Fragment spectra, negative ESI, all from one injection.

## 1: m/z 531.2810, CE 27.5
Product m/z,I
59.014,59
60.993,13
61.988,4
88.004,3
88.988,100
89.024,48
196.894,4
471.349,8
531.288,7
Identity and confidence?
Small ions: 89.024 C3H5O3-, 59.014 C2H3O2-.

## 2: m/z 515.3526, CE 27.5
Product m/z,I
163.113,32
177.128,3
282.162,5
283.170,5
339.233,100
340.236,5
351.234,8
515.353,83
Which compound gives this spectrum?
Likely formula C35H48O3 ([M-H]-, ion C35H47O3-).

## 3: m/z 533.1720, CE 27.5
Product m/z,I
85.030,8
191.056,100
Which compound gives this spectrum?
Best ion formula, uncertain: C19H33O17-. Estimated probability 0.82.
Annotated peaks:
- 85.030 C4H5O2-
- 191.056 C7H11O6-

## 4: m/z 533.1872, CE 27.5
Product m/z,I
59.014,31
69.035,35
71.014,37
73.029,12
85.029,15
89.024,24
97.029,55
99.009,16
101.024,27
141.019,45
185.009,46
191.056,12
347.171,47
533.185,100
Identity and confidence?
Small ions: 141.019 C6H5O4-, 101.024 C4H5O3-, 99.009 C4H3O3-, 97.029 C5H5O2-, 89.024 C3H5O3-, 85.029 C4H5O2-, 73.029 C3H5O2-, 71.014 C3H3O2-, 69.035 C4H5O-, 59.014 C2H3O2-.

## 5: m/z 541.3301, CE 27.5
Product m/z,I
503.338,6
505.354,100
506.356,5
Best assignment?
Best ion formula, uncertain: C30H50ClO6-. Estimated probability 0.74.
Chance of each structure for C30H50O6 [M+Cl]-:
- CC1(CO)CC(O)C2(C)CCC3(C)C(=CCC4C(C)(CCC(=O)O)C(C(C)(O)CO)CCC43C)C2C1: 8%
- CC1(C)CC2C3=CCC4C(C)(CCC(=O)O)C(C(C)(O)CO)CCC4(C)C3(C)CCC2(C)C(O)C1O: 3%
- not listed: 89%
Annotated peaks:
- 505.354 C30H49O6-

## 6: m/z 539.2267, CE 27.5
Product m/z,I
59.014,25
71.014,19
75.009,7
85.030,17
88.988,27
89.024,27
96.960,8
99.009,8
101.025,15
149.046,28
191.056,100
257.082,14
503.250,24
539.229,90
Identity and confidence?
Best ion formula, uncertain: C24H40ClO11-. Estimated probability 0.50.
Annotated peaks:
- 59.014 C2H3O2-
- 71.014 C3H3O2-
- 75.009 C2H3O3-
- 85.030 C4H5O2-
- 88.988 C2HO4-
- 89.024 C3H5O3-
- 99.009 C4H3O3-
- 101.025 C4H5O3-
- 149.046 C5H9O5-
- 191.056 C7H11O6-
- 257.082 C15H13O4-
- 503.250 C24H39O11-
- 539.229 C24H40ClO11- precursor

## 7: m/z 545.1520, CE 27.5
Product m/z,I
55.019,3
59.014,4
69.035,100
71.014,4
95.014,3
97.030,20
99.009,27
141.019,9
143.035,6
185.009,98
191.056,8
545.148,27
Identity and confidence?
Best ion formula, uncertain: C23H29O15-. Estimated probability 0.59.
Annotated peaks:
- 69.035 C4H5O-
- 97.030 C5H5O2-
- 99.009 C4H3O3-
- 141.019 C6H5O4-
- 143.035 C6H7O4-
- 185.009 C7H5O6-
- 191.056 C7H11O6-
- 545.148 C23H29O15- precursor

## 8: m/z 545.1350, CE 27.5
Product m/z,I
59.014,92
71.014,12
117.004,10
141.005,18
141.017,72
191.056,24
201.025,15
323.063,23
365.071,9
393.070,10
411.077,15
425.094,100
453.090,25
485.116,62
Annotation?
Losses from the precursor: C2H4O2 to 485.116. Small ions: 71.014 C3H3O2-, 59.014 C2H3O2-.

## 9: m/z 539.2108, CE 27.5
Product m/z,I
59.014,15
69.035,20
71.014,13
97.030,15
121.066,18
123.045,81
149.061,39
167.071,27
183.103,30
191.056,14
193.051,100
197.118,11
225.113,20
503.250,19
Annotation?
Small ions: 123.045 C7H7O2-, 121.066 C8H9O-, 97.030 C5H5O2-, 71.014 C3H3O2-, 69.035 C4H5O-, 59.014 C2H3O2-. Formula candidates: C30H35O7S- 0.20.

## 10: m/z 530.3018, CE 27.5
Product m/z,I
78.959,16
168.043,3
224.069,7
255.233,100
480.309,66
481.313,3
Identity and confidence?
Probably LPC 16:0, C24H50NO7P, as [M+Cl]-. Estimated probability 0.85.
Annotated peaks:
- 255.233 C16H31O2-
- 480.309 C23H47NO7P-

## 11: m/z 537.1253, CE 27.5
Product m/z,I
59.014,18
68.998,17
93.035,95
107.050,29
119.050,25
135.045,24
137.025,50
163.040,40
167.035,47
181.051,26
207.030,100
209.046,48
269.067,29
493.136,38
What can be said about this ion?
[M-H]- of C24H26O14; a weak lead is Tarenninoside C, COc1cc(C(=O)OCC2OC(OC3OC=C(C(=O)O)C4CC=C(C(=O)O)C34)C(O)C(O)C2O)ccc1O or something close to it. Estimated probability 0.65.
Chance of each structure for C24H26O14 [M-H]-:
- Tarenninoside C, COc1cc(C(=O)OCC2OC(OC3OC=C(C(=O)O)C4CC=C(C(=O)O)C34)C(O)C(O)C2O)ccc1O: 65%
- Tarenninoside G, COc1cc(C(=O)OC2C(O)C(CO)OC(OC3OC=C(C(=O)O)C4CC=C(C(=O)O)C34)C2O)ccc1O: 17%
- not listed: 18%
Annotated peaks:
- 59.014 C2H3O2-
- 68.998 C3HO2-
- 93.035 C6H5O-
- 107.050 C7H7O-
- 119.050 C8H7O-
- 135.045 C8H7O2-
- 137.025 C7H5O3-
- 163.040 C9H7O3-
- 167.035 C8H7O4-
- 181.051 C9H9O4-
- 207.030 C10H7O5-
- 209.046 C10H9O5-
- 269.067 C12H13O7-
- 493.136 C23H25O12-

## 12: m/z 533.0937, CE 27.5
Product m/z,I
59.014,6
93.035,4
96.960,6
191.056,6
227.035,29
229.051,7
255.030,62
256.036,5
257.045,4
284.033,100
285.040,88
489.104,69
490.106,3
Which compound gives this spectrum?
[M-H]- of C24H22O14; a weak lead is UNII-Y21Y84KXUM, O=C(O)CC(=O)OCC1OC(Oc2c(-c3ccc(O)cc3)oc3cc(O)cc(O)c3c2=O)C(O)C(O)C1O or something close to it. Likely class: Flavonoids. Estimated probability 0.52.
Chance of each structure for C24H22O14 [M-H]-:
- UNII-Y21Y84KXUM, O=C(O)CC(=O)OCC1OC(Oc2c(-c3ccc(O)cc3)oc3cc(O)cc(O)c3c2=O)C(O)C(O)C1O: 35%
- O=C(O)CC(=O)OC1C(CO)OC(Oc2c(-c3ccc(O)cc3)oc3cc(O)cc(O)c3c2=O)C(O)C1O: 8%
- O=C(O)CC(=O)OC1C(O)C(CO)OC(Oc2c(-c3ccc(O)cc3)oc3cc(O)cc(O)c3c2=O)C1O: 7%
- not listed: 50%
Annotated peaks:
- 59.014 C2H3O2-
- 191.056 C7H11O6-
- 227.035 C13H7O4-
- 229.051 C13H9O4-
- 257.045 C14H9O5-
- 284.033 C15H8O6-•
- 285.040 C15H9O6-
- 489.104 C23H21O12-

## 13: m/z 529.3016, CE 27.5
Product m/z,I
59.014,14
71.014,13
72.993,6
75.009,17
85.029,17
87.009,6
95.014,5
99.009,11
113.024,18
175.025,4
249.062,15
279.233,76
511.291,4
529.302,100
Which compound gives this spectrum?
[M-H]- of C27H46O10; a weak lead is CCCCCC=CCC=CCCCCCCCC(=O)OCC(O)COC1OC(C(=O)O)C(O)C(O)C1O or something close to it. Likely class: Fatty Acyls. Estimated probability 0.51.
Chance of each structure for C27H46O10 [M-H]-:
- CCCCCC=CCC=CCCCCCCCC(=O)OCC(O)COC1OC(C(=O)O)C(O)C(O)C1O: 37%
- not listed: 63%
Annotated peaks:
- 59.014 C2H3O2-
- 71.014 C3H3O2-
- 72.993 C2HO3-
- 75.009 C2H3O3-
- 85.029 C4H5O2-
- 87.009 C3H3O3-
- 95.014 C5H3O2-
- 99.009 C4H3O3-
- 113.024 C5H5O3-
- 175.025 C6H7O6-
- 249.062 C9H13O8-
- 279.233 C18H31O2-
- 529.302 C27H45O10- precursor

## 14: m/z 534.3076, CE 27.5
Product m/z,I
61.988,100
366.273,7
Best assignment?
Best ion formula, uncertain: C29H44NO8-. Estimated probability 0.53.

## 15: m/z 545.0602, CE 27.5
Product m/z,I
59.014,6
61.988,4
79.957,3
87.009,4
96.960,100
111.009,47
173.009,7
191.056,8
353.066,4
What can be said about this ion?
Small ions: 111.009 C5H3O3-, 59.014 C2H3O2-.

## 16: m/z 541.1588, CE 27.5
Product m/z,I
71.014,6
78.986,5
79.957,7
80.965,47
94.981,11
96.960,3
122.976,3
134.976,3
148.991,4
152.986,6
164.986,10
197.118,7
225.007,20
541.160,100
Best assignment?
Small ions: 71.014 C3H3O2-.

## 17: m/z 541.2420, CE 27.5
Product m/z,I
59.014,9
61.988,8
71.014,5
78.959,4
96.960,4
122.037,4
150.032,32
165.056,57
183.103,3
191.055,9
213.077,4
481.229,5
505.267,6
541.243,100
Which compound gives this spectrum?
Losses from the precursor: HCl to 505.267. Small ions: 71.014 C3H3O2-, 59.014 C2H3O2-.

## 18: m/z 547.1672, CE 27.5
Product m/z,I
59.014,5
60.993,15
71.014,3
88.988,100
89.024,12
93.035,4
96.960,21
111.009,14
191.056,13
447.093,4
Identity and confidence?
Small ions: 111.009 C5H3O3-, 89.024 C3H5O3-, 59.014 C2H3O2-.

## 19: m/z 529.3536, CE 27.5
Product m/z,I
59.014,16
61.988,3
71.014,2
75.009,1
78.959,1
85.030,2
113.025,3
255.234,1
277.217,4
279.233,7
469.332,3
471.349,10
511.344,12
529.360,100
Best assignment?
Losses from the precursor: H2O to 511.344. Small ions: 113.025 C5H5O3-, 85.030 C4H5O2-, 75.009 C2H3O3-, 71.014 C3H3O2-, 59.014 C2H3O2-.

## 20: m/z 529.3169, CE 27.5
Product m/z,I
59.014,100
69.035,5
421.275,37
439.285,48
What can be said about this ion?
Likely formula C31H46O7 ([M-H]-, ion C31H45O7-). Estimated probability 0.73.
Annotated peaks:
- 59.014 C2H3O2-
- 69.035 C4H5O-
- 421.275 C28H37O3-
- 439.285 C28H39O4-

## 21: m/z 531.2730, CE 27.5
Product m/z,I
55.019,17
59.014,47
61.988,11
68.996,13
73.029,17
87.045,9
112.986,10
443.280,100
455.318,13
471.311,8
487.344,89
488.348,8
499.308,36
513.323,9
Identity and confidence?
Small ions: 87.045 C4H7O2-, 73.029 C3H5O2-, 59.014 C2H3O2-, 55.019 C3H3O-.

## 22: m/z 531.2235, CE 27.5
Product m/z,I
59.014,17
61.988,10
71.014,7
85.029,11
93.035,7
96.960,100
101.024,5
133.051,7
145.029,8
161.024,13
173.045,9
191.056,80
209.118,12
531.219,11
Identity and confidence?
Small ions: 133.051 C5H9O4-, 101.024 C4H5O3-, 93.035 C6H5O-, 85.029 C4H5O2-, 71.014 C3H3O2-, 59.014 C2H3O2-.

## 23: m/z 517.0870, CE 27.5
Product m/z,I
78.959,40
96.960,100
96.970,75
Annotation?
Likely inorganic or metal-containing ion. Estimated probability 0.80.

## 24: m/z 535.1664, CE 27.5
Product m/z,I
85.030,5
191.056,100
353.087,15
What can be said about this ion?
Best ion formula, uncertain: C22H31O15-. Estimated probability 0.58.
Annotated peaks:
- 85.030 C4H5O2-
- 191.056 C7H11O6-

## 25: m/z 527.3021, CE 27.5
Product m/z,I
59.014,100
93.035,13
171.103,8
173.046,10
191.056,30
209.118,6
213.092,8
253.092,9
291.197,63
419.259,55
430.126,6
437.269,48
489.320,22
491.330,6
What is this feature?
Best ion formula, uncertain: C31H43O7-. Estimated probability 0.83.
Annotated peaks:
- 59.014 C2H3O2-
- 93.035 C6H5O-
- 171.103 C9H15O3-
- 173.046 C7H9O5-
- 191.056 C7H11O6-
- 209.118 C12H17O3-
- 213.092 C14H13O2-
- 291.197 C18H27O3-
- 419.259 C28H35O3-

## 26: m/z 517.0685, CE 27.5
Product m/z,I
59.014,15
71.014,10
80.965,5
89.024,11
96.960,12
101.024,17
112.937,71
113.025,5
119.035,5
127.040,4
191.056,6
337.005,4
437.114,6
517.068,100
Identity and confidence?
Small ions: 127.040 C6H7O3-, 119.035 C4H7O4-, 113.025 C5H5O3-, 101.024 C4H5O3-, 89.024 C3H5O3-, 71.014 C3H3O2-, 59.014 C2H3O2-.

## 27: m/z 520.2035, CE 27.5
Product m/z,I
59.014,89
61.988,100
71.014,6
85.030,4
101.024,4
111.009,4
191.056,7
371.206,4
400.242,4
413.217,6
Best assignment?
Small ions: 71.014 C3H3O2-, 59.014 C2H3O2-.

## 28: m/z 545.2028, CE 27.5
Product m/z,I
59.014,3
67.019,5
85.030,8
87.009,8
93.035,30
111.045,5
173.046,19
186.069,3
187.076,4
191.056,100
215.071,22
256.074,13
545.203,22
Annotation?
Likely formula C28H34O11 ([M-H]-, ion C28H33O11-). Estimated probability 0.81.
Annotated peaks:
- 67.019 C4H3O-
- 85.030 C4H5O2-
- 87.009 C3H3O3-
- 93.035 C6H5O-
- 111.045 C6H7O2-
- 173.046 C7H9O5-
- 187.076 C12H11O2-
- 191.056 C7H11O6-
- 215.071 C13H11O3-
- 256.074 C15H12O4-•
- 545.203 C28H33O11- precursor

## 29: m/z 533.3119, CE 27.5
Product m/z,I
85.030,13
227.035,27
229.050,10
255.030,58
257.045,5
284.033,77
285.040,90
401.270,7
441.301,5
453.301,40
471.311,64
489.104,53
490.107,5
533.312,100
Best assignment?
Best ion formula, uncertain: C30H45O8-. Estimated probability 0.88.
Annotated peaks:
- 85.030 C4H5O2-
- 227.035 C13H7O4-
- 229.050 C13H9O4-
- 257.045 C14H9O5-
- 285.040 C15H9O6-
- 401.270 C25H37O4-
- 441.301 C28H41O4-
- 453.301 C29H41O4-
- 471.311 C29H43O5-
- 533.312 C30H45O8- precursor

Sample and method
Organism listed for the study: Gardenia jasminoides
Mass spectrometer: Q Exactive
Title: Reference metabolome of Gardenia jasminoides, several tissues, redundant spectra removed
